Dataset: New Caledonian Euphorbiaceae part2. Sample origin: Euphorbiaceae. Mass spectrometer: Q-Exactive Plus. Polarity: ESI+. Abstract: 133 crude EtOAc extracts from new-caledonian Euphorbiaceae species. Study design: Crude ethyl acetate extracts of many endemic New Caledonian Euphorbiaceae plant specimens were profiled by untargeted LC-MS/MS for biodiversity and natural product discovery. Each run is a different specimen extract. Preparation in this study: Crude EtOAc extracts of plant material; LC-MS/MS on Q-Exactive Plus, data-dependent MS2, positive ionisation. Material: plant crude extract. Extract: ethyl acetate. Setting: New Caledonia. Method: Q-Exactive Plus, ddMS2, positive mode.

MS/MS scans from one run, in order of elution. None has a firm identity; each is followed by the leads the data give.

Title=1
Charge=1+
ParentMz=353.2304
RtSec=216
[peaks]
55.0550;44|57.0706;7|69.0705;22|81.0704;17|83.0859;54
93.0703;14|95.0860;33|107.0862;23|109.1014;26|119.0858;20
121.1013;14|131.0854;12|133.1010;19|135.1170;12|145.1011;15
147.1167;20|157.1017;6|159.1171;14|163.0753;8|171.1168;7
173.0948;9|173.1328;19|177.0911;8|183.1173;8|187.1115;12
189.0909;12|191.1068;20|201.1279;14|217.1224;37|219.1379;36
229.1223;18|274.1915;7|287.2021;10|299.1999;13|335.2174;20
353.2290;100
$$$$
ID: Small ions: 173.1328 C13H17+, 171.1168 C13H15+, 157.1017 C12H13+, 131.0854 C10H11+, 119.0858 C9H11+, 109.1014 C8H13+, 107.0862 C8H11+, 95.0860 C7H11+, 93.0703 C7H9+, 83.0859 C6H11+, 81.0704 C6H9+, 69.0705 C5H9+, 57.0706 C4H9+. No confident formula. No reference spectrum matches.

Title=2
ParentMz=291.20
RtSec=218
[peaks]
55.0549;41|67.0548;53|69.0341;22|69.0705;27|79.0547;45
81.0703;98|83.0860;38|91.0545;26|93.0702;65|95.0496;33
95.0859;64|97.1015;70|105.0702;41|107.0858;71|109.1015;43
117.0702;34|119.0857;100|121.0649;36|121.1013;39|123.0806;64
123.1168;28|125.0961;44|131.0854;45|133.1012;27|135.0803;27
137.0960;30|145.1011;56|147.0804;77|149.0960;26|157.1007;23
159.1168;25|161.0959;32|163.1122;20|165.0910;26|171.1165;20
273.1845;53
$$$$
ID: Small ions: 97.1015 C7H13+, 91.0545 C7H7+, 83.0860 C6H11+, 81.0703 C6H9+, 79.0547 C6H7+, 69.0705 C5H9+, 69.0341 C4H5O+, 67.0548 C5H7+, 55.0549 C4H7+. Commonly read as 91.0545 (benzyl or tropylium), though other structures fit. No confident formula. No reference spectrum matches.

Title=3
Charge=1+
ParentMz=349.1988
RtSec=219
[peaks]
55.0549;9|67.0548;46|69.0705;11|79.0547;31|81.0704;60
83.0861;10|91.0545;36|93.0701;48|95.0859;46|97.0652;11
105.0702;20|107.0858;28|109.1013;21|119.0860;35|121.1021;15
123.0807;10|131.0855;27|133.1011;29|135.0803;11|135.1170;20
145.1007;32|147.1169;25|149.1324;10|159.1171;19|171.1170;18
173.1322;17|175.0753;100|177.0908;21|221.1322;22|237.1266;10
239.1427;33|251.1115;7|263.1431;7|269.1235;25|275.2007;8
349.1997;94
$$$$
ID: Small ions: 173.1322 C13H17+, 171.1170 C13H15+, 135.0803 C9H11O+, 131.0855 C10H11+, 123.0807 C8H11O+, 119.0860 C9H11+, 109.1013 C8H13+, 107.0858 C8H11+, 105.0702 C8H9+, 97.0652 C6H9O+, 95.0859 C7H11+, 93.0701 C7H9+, 91.0545 C7H7+, 83.0861 C6H11+, 81.0704 C6H9+, 79.0547 C6H7+, 69.0705 C5H9+, 67.0548 C5H7+, 55.0549 C4H7+. Commonly read as 91.0545 (benzyl or tropylium), though other structures fit. No confident formula. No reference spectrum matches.

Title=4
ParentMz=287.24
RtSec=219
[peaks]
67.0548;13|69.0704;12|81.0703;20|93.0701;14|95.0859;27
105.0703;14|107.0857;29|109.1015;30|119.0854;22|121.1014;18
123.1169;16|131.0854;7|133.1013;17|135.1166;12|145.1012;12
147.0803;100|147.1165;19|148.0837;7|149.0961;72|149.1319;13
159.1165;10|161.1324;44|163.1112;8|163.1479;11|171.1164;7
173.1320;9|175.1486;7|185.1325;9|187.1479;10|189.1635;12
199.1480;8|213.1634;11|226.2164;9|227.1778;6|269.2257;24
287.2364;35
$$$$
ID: Small ions: 81.0703 C6H9+, 69.0704 C5H9+, 67.0548 C5H7+. No confident formula. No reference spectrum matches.

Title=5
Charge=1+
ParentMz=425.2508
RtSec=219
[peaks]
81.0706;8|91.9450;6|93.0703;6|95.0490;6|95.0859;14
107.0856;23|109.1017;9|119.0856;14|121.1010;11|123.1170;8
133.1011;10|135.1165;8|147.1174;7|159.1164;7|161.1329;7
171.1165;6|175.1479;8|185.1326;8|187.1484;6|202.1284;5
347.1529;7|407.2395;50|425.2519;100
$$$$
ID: Small ions: 171.1165 C13H15+, 119.0856 C9H11+, 109.1017 C8H13+, 107.0856 C8H11+, 95.0859 C7H11+, 95.0490 C6H7O+, 93.0703 C7H9+, 81.0706 C6H9+. No confident formula. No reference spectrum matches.

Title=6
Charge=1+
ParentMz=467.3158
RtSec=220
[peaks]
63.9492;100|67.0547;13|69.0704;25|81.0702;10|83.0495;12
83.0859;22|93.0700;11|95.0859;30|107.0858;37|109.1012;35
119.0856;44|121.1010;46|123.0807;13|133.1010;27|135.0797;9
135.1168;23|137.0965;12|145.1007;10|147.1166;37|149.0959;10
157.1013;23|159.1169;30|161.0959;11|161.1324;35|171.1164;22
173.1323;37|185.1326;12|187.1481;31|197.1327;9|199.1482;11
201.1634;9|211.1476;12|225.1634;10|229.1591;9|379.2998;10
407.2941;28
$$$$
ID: Small ions: 173.1323 C13H17+, 157.1013 C12H13+, 137.0965 C9H13O+, 123.0807 C8H11O+, 119.0856 C9H11+, 109.1012 C8H13+, 107.0858 C8H11+, 95.0859 C7H11+, 93.0700 C7H9+, 83.0859 C6H11+, 83.0495 C5H7O+, 81.0702 C6H9+, 69.0704 C5H9+, 67.0547 C5H7+. No confident formula. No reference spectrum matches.

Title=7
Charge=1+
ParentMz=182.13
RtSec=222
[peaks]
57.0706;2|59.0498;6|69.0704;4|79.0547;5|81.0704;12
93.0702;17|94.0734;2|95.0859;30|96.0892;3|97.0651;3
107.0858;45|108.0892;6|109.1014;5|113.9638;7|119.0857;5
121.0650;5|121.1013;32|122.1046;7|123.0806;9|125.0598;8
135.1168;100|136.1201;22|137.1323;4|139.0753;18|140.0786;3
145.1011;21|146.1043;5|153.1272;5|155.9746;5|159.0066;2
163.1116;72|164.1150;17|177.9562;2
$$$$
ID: Small ions: 125.0598 C7H9O2+, 123.0806 C8H11O+, 107.0858 C8H11+, 95.0859 C7H11+, 93.0702 C7H9+, 81.0704 C6H9+, 59.0498 C3H7O+. No confident formula. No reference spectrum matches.

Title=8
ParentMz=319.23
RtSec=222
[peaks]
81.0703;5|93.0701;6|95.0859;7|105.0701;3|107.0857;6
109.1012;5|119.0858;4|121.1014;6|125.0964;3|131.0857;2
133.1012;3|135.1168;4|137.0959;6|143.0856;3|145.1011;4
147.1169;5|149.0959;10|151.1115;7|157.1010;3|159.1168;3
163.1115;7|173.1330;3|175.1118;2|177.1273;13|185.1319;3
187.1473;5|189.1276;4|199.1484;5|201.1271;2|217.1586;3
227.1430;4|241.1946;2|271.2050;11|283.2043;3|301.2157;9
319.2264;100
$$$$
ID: Small ions: 119.0858 C9H11+, 109.1012 C8H13+, 107.0857 C8H11+, 105.0701 C8H9+, 95.0859 C7H11+, 93.0701 C7H9+, 81.0703 C6H9+. No confident formula. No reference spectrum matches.

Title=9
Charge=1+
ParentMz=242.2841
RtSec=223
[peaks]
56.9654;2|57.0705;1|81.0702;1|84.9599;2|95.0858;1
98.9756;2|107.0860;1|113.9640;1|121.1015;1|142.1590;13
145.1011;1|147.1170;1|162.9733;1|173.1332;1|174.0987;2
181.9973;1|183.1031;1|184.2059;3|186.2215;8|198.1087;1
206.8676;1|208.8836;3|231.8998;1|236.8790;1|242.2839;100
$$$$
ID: Small ions: 142.1590 C9H20N+. No confident formula. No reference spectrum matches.

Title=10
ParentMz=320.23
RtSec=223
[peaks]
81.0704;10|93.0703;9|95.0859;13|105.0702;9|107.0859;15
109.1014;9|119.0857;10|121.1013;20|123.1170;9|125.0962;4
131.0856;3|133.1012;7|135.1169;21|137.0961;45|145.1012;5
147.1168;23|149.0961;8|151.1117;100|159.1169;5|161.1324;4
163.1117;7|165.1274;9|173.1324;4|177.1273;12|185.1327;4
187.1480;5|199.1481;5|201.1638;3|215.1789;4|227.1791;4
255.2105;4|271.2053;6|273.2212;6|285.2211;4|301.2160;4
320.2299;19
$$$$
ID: Ion formula probably C20H31O3+. What was isolated is the M+1 isotope of that ion. Confidence 0.73.

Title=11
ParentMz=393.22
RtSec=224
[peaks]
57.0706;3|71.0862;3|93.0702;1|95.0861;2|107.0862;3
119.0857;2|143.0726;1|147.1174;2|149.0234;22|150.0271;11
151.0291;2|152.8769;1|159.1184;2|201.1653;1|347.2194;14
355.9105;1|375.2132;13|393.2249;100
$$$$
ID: Small ions: 119.0857 C9H11+, 107.0862 C8H11+, 95.0861 C7H11+, 93.0702 C7H9+, 71.0862 C5H11+. No confident formula. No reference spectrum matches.

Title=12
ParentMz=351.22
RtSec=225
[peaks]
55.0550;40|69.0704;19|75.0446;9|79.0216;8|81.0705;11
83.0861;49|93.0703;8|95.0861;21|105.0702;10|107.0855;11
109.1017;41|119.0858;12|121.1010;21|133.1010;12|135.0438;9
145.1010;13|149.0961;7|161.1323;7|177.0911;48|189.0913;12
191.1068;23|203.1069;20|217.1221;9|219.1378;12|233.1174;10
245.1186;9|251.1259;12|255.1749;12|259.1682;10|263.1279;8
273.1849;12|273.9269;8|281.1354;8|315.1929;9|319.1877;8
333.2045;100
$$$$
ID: Small ions: 149.0961 C10H13O+, 119.0858 C9H11+, 109.1017 C8H13+, 107.0855 C8H11+, 105.0702 C8H9+, 95.0861 C7H11+, 93.0703 C7H9+, 83.0861 C6H11+, 81.0705 C6H9+, 75.0446 C3H7O2+, 69.0704 C5H9+. No confident formula. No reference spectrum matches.

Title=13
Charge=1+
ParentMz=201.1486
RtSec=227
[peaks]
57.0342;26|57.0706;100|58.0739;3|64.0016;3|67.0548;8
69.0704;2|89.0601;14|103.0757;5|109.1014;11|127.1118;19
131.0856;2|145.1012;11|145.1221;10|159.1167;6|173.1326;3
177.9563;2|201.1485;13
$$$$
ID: Small ions: 127.1118 C8H15O+, 109.1014 C8H13+, 103.0757 C5H11O2+, 89.0601 C4H9O2+, 67.0548 C5H7+, 57.0706 C4H9+, 57.0342 C3H5O+. No confident formula. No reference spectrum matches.

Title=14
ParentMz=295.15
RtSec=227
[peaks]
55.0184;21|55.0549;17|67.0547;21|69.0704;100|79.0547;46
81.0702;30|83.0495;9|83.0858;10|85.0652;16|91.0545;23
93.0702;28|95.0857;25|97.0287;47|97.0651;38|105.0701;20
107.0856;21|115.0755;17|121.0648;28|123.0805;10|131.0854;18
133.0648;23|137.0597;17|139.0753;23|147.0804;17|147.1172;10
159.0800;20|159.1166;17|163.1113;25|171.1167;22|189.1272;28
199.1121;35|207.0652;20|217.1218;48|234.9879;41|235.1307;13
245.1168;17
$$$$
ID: Small ions: 171.1167 C13H15+, 131.0854 C10H11+, 123.0805 C8H11O+, 115.0755 C6H11O2+, 107.0856 C8H11+, 105.0701 C8H9+, 97.0651 C6H9O+, 97.0287 C5H5O2+, 95.0857 C7H11+, 93.0702 C7H9+, 91.0545 C7H7+, 85.0652 C5H9O+, 83.0858 C6H11+, 83.0495 C5H7O+, 81.0702 C6H9+, 79.0547 C6H7+, 69.0704 C5H9+, 67.0547 C5H7+, 55.0549 C4H7+, 55.0184 C3H3O+. Commonly read as 91.0545 (benzyl or tropylium), though other structures fit. No confident formula. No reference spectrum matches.

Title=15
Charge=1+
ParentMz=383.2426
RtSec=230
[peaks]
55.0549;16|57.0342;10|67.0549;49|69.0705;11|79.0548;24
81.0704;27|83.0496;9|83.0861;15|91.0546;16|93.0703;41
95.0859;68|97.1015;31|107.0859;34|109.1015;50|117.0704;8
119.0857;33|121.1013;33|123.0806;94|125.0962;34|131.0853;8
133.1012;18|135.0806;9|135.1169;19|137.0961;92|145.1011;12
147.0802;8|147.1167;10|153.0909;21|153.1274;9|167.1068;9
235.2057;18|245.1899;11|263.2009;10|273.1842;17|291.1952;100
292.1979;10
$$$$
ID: Small ions: 153.1274 C10H17O+, 137.0961 C9H13O+, 135.0806 C9H11O+, 131.0853 C10H11+, 125.0962 C8H13O+, 123.0806 C8H11O+, 119.0857 C9H11+, 117.0704 C9H9+, 109.1015 C8H13+, 107.0859 C8H11+, 97.1015 C7H13+, 95.0859 C7H11+, 93.0703 C7H9+, 91.0546 C7H7+, 83.0861 C6H11+, 83.0496 C5H7O+, 81.0704 C6H9+, 79.0548 C6H7+, 69.0705 C5H9+, 67.0549 C5H7+, 55.0549 C4H7+. Commonly read as 91.0546 (benzyl or tropylium), though other structures fit. No confident formula. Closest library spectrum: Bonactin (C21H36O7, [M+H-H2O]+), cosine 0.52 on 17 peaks; too weak to name it.
